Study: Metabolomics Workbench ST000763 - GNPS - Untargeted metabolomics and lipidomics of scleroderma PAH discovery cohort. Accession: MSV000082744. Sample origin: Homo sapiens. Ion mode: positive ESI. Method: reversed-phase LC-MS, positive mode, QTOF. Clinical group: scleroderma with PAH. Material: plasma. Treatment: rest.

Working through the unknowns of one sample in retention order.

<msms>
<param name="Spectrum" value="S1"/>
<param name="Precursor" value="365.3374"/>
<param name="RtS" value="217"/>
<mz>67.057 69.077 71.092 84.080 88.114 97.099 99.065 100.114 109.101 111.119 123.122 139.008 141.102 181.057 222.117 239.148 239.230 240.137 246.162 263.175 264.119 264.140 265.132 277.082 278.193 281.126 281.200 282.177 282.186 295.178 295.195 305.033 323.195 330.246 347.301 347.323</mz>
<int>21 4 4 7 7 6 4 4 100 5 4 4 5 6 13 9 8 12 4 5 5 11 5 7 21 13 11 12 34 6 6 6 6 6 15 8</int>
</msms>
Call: Small ions: 109.101 C8H13+, 84.080 C5H10N+. No formula scored well. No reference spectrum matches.

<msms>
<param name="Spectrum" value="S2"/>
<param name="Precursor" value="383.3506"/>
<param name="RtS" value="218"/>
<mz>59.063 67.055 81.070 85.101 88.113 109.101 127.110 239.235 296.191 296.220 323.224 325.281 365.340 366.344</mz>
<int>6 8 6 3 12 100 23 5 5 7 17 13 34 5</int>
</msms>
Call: Precursor loses H2O to 365.340. Tentative composition C24H47O3+. Another ion of the same compound would help confirm this.

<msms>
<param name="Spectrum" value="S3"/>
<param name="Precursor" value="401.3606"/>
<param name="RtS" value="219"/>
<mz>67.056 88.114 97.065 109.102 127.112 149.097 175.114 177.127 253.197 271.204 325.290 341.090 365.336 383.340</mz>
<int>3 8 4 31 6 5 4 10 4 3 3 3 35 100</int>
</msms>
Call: Ion formula C24H49O4+; adduct and structure open. A better scan would help confirm this.

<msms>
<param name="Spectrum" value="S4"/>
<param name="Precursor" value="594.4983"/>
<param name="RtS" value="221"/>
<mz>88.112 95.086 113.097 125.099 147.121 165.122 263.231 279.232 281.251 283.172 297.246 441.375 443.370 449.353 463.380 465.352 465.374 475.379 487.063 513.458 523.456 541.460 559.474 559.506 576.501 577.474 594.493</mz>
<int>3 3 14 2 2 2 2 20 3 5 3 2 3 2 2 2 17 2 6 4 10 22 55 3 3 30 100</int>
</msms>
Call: Precursor loses NH3 to 577.474. Small ions: 113.097 C7H13O+, 95.086 C7H11+, 88.112 C5H14N+. No formula scored well. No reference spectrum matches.

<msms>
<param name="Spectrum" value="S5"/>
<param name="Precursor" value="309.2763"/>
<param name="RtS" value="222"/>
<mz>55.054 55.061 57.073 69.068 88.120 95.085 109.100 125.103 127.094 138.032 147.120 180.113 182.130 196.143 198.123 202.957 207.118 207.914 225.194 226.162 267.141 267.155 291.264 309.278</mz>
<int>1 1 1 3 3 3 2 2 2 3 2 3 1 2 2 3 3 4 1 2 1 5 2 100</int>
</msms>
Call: Small ions: 95.085 C7H11+, 55.054 C4H7+. No formula scored well. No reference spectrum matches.

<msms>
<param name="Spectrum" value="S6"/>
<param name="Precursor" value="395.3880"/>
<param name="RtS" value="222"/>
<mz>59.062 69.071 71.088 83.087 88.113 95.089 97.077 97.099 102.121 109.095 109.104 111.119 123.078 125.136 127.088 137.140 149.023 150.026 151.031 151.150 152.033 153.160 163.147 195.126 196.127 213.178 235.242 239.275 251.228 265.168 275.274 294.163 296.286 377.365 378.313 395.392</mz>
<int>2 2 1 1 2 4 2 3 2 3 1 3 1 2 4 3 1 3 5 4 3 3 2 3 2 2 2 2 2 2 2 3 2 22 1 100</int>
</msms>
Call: Small ions: 97.077 C5H9N2+, 88.113 C5H14N+. No formula scored well. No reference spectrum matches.

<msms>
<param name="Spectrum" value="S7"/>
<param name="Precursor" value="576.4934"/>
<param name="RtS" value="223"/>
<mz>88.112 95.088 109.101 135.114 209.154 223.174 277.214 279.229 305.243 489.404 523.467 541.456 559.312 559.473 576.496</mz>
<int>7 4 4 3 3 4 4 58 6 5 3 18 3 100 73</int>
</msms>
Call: Precursor loses H2O + NH3 to 541.456. Tentative composition C36H66NO4+. A better scan would help confirm this.

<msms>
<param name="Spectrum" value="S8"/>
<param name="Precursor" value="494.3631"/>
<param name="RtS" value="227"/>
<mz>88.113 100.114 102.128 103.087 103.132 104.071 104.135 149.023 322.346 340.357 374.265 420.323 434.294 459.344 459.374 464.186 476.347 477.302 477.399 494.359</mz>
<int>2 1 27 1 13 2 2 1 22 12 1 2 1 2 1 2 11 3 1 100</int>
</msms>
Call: Fragment formulas: 476.347 C25H51NO5P+, 340.357 C22H46NO+, 322.346 C22H44N+, 102.128 C6H16N+. Probably LPE O-20:1, C25H52NO6P, as [M+H]+.

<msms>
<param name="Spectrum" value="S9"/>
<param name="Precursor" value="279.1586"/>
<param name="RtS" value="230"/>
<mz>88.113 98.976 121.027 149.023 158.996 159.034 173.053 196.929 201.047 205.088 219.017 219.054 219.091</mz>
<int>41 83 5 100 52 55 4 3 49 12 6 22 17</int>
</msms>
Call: Tentative composition C16H23O4+. May be an in-source fragment. Much of the strong signal is not assigned to this ion.

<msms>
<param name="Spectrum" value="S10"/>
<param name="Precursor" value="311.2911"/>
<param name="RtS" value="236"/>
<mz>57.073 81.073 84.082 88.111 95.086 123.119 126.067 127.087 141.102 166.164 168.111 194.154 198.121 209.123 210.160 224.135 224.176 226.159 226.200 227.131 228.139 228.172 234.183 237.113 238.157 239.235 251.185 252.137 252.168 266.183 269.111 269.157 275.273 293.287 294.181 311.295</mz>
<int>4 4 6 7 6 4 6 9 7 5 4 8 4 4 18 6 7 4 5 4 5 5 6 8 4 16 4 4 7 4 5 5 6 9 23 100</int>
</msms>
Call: Small ions: 95.086 C7H11+. No formula scored well. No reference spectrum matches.

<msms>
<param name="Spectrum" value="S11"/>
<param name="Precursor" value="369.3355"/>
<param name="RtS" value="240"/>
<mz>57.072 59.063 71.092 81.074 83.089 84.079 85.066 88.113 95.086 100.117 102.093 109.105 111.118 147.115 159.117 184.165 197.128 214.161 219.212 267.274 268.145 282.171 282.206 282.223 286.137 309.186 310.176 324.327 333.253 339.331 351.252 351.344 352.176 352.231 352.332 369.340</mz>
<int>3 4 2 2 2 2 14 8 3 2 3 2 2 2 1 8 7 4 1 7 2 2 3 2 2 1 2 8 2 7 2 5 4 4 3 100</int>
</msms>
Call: Small ions: 159.117 C12H15+, 95.086 C7H11+, 88.113 C5H14N+. No formula scored well. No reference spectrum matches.

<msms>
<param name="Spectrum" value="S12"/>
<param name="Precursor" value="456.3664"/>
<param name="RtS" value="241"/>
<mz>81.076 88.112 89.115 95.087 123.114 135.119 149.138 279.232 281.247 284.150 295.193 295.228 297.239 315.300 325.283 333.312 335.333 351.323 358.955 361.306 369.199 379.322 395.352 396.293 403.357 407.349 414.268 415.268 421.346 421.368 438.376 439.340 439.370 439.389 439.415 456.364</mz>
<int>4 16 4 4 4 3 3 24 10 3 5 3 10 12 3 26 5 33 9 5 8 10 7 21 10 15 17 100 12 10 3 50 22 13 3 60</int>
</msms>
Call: Precursor loses NH3 to 439.340. Small ions: 88.112 C5H14N+. No formula scored well. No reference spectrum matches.

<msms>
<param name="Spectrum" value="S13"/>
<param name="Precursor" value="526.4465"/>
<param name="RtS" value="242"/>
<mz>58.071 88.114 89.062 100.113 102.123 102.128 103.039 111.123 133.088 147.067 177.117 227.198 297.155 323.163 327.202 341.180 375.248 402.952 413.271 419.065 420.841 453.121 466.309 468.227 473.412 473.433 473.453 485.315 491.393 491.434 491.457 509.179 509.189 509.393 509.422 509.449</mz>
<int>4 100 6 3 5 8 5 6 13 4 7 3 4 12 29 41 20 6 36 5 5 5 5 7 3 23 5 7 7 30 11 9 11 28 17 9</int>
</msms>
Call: Precursor loses NH3 to 509.422. Small ions: 103.039 C4H7O3+, 102.128 C6H16N+. No formula scored well. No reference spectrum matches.

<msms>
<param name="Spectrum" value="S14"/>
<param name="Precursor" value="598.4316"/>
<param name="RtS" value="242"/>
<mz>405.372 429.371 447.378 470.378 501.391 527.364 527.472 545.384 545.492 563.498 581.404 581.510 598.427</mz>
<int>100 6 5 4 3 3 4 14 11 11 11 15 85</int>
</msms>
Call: Precursor loses NH3 to 581.404. No formula scored well. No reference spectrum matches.

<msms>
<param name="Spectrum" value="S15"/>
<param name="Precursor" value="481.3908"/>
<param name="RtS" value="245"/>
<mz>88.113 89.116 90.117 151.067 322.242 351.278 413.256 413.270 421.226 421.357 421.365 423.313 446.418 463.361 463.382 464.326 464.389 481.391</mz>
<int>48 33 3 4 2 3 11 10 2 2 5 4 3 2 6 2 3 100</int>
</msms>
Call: Precursor loses H2O to 463.382. Small ions: 88.113 C5H14N+. No formula scored well. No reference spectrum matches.
